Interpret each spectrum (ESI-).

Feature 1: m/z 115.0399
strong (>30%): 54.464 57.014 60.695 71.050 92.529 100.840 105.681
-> Ion formula C5H7O3-; adduct and structure open. A better scan would help confirm this. Much of the strong signal is not assigned to this ion. The spectrum may be mixed. RT = 913 s Energy setting: 35.

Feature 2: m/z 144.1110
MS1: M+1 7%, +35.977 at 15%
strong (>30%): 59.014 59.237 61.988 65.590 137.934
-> Ion formula C8H15O2-; adduct and structure open. What was isolated is the M+1 isotope of that ion. RT = 912 s Energy setting: 35.

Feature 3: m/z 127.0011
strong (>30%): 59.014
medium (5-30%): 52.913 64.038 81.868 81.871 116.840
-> C3H4NaO4-; most likely C3H6O4 as [M+Na-2H]-. No structure assigned. Another ion of the same compound would help confirm this. RT = 908 s Energy setting: 35.
Peak formulas, by exact mass: 59.014 C2H3O2- loss of CHNaO2

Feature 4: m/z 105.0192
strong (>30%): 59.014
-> Ion formula C3H5O4-; adduct and structure open. A better scan would help confirm this. RT = 915 s Energy setting: 35.
Peak formulas, by exact mass: 59.014 C2H3O2- loss of CH2O2

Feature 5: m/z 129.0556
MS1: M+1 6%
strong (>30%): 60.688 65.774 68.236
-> Ion formula C6H9O3-; adduct and structure open. A better scan would help confirm this. Much of the strong signal is not assigned to this ion. RT = 908 s Energy setting: 35.

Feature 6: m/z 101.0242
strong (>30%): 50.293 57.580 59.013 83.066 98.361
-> Ion formula C4H5O3-; adduct and structure open. A better scan would help confirm this. Much of the strong signal is not assigned to this ion. RT = 916 s Energy setting: 35.

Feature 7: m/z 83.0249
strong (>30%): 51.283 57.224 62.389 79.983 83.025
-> Best ion formula, uncertain: C3H3N2O-. A better scan would help confirm this. Much of the strong signal is not assigned to this ion. RT = 913 s Energy setting: 35.

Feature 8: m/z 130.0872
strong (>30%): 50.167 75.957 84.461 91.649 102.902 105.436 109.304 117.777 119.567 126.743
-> Best ion formula, uncertain: C6H12NO2-. A better scan would help confirm this. Much of the strong signal is not assigned to this ion. RT = 917 s Energy setting: 35.

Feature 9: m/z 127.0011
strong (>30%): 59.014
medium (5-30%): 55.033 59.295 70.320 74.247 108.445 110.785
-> Best ion formula, uncertain: C3H4NaO4-. Another ion of the same compound would help confirm this. Much of the strong signal is not assigned to this ion. RT = 918 s Energy setting: 35.

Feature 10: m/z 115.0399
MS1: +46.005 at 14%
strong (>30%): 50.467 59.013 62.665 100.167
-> Ion formula C5H7O3-; adduct and structure open. A better scan would help confirm this. Much of the strong signal is not assigned to this ion. RT = 918 s Energy setting: 35.

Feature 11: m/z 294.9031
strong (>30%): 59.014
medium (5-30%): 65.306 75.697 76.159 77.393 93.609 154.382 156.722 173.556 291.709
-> Probably not a sample metabolite as such: salt cluster ion, C4H6O8ClK2-. A better scan would help confirm this. RT = 917 s Energy setting: 35.

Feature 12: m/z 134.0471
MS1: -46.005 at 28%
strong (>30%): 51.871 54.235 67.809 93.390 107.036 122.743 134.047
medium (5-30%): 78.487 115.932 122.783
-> Ion formula C5H4N5-; adduct and structure open. A better scan would help confirm this. Much of the strong signal is not assigned to this ion. RT = 918 s Energy setting: 35.

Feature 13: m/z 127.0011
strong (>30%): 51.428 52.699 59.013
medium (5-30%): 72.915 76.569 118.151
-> Ion formula C3H4NaO4-; adduct and structure open. Another ion of the same compound would help confirm this. Much of the strong signal is not assigned to this ion. RT = 913 s Energy setting: 35.

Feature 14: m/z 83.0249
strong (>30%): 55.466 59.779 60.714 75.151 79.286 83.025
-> Best ion formula, uncertain: C3H3N2O-. A better scan would help confirm this. Much of the strong signal is not assigned to this ion. RT = 908 s Energy setting: 35.

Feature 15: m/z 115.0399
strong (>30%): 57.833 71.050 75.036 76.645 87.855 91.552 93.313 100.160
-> Best ion formula, uncertain: C5H7O3-. A better scan would help confirm this. Much of the strong signal is not assigned to this ion. The spectrum may be mixed. RT = 907 s Energy setting: 35.

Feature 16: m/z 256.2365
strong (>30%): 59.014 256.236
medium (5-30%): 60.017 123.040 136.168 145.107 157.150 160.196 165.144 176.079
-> Ion formula C16H31O2-; adduct and structure open. What was isolated is the M+1 isotope of that ion. RT = 911 s Energy setting: 35.

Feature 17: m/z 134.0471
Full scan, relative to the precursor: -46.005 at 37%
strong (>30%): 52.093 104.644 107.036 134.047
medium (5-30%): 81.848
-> Ion formula C5H4N5-; adduct and structure open. A better scan would help confirm this. RT = 914 s Energy setting: 35.

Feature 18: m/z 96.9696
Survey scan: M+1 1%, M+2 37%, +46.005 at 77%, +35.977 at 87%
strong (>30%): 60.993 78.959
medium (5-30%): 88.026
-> Best ion formula, uncertain: CH2ClO3-. A better scan would help confirm this. RT = 909 s Energy setting: 35.
Peak formulas, by exact mass: 60.993 CHO3- loss of HCl | 78.959 CClO2- loss of H2O

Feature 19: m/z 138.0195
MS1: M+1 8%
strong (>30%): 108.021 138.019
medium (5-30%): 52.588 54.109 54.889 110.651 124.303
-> Ion formula C6H4NO3-; adduct and structure open. A better scan would help confirm this. RT = 909 s Energy setting: 35.

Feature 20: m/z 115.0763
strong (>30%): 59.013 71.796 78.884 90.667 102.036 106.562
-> Best ion formula, uncertain: C6H11O2-. Much of the strong signal is not assigned to this ion. The spectrum may be mixed. RT = 910 s Energy setting: 35.

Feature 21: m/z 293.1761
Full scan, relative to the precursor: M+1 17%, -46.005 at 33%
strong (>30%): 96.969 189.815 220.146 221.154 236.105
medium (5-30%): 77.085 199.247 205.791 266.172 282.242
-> Ion formula C17H25O4-; adduct and structure open. A better scan would help confirm this. Much of the strong signal is not assigned to this ion. RT = 908 s Energy setting: 35.

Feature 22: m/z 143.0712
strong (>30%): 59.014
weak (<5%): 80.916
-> C7H11O3-; most likely C7H12O3 as [M-H]-. No structure assigned. The spectrum may be mixed. RT = 908 s Energy setting: 35.
Peak formulas, by exact mass: 59.014 C2H3O2- loss of C5H8O

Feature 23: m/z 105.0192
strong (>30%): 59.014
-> Best ion formula, uncertain: C3H5O4-. RT = 910 s Energy setting: 35.
Peak formulas, by exact mass: 59.014 C2H3O2- loss of CH2O2

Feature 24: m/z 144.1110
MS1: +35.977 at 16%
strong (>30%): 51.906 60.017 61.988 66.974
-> Best ion formula, uncertain: C8H15O2-. What was isolated is the M+1 isotope of that ion. RT = 917 s Energy setting: 35.

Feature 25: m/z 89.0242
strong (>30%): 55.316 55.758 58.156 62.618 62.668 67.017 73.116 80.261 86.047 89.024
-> Ion formula C3H5O3-; adduct and structure open. Possibly formed in the source. Much of the strong signal is not assigned to this ion. RT = 915 s Energy setting: 35.

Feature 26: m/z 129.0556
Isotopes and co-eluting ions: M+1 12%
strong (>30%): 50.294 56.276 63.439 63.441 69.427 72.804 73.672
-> Ion formula C6H9O3-; adduct and structure open. A better scan would help confirm this. Much of the strong signal is not assigned to this ion. RT = 918 s Energy setting: 35.

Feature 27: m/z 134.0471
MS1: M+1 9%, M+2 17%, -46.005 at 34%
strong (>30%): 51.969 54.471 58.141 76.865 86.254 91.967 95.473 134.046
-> Ion formula C5H4N5-; adduct and structure open. A better scan would help confirm this. Much of the strong signal is not assigned to this ion. RT = 908 s Energy setting: 35.

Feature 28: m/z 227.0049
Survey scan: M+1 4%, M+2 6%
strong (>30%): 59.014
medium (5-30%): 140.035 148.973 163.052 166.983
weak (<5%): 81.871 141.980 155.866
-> Mass differences fit C2H4O2 to 166.983. Formula candidates: C6H11O5S2- (score 0.38, explains 61%). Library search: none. RT = 916 s Energy setting: 35.

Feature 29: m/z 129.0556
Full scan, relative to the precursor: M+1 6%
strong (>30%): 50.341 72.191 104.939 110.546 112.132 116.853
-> Best ion formula, uncertain: C6H9O3-. A better scan would help confirm this. Much of the strong signal is not assigned to this ion. RT = 913 s Energy setting: 35.

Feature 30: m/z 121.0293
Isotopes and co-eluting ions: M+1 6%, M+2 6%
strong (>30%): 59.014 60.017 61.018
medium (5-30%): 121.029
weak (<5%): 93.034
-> C7H5O2-; most likely C7H6O2 as [M-H]-. No structure assigned. Much of the strong signal is not assigned to this ion. RT = 910 s Energy setting: 35.

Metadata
Organism: Vibrio cholerae
Instrument: Thermo Fusion Orbitrap
Study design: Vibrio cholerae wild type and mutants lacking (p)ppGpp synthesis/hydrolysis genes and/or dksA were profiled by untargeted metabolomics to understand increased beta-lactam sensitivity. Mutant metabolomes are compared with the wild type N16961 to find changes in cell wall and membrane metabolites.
Strain: N16961 background
Material: bacterial cells
Method: hilic neg
Sample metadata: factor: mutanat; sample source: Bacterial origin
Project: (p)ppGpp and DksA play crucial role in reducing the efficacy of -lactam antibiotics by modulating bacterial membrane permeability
